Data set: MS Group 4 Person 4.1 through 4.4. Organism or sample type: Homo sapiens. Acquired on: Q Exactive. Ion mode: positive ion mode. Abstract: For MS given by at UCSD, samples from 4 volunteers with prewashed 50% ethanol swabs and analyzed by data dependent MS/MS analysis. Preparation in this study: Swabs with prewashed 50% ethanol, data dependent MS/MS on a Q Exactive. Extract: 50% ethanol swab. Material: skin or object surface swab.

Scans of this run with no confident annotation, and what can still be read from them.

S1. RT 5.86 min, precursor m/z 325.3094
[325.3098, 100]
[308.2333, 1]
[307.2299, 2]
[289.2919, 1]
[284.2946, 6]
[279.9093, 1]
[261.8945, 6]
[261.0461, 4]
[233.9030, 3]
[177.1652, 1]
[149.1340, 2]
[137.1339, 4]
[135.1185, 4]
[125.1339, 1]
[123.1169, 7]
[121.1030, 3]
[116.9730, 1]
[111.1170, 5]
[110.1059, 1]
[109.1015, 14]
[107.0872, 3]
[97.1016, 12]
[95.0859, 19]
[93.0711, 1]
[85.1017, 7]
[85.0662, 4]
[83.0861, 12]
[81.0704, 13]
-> Likely formula C21H40O2 ([M+H]+, ion C21H41O2+). (p = 0.75).
Peak assignments: 325.3098 precursor | 177.1652 C13H21+ | 137.1339 C10H17+ | 125.1339 C9H17+ | 123.1169 C9H15+ | 111.1170 C8H15+ | 109.1015 C8H13+ | 97.1016 C7H13+ | 95.0859 C7H11+ | 93.0711 C7H9+ | 85.1017 C6H13+ | 83.0861 C6H11+ | 81.0704 C6H9+

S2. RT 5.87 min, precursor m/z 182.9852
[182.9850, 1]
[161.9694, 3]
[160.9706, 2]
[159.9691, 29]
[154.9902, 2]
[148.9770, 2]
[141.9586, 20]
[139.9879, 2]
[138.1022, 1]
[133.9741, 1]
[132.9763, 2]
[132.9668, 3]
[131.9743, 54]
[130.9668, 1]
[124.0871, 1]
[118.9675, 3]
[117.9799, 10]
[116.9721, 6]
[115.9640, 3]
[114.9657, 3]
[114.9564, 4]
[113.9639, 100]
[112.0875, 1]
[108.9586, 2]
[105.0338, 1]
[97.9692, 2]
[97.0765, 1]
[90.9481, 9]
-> Likely inorganic or metal-containing ion. (p = 0.80)

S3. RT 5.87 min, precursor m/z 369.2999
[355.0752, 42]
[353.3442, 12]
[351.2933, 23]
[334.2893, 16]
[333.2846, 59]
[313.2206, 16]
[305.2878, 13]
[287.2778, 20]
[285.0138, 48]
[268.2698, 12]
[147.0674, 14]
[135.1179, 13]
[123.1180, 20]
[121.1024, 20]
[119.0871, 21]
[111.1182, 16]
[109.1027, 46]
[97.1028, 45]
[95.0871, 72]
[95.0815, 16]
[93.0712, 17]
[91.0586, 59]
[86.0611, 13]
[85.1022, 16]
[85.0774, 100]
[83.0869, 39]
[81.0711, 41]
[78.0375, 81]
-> Ion formula probably C22H41O4+. Another ion of the same compound would help confirm this. Much of the strong signal is not assigned to this ion.
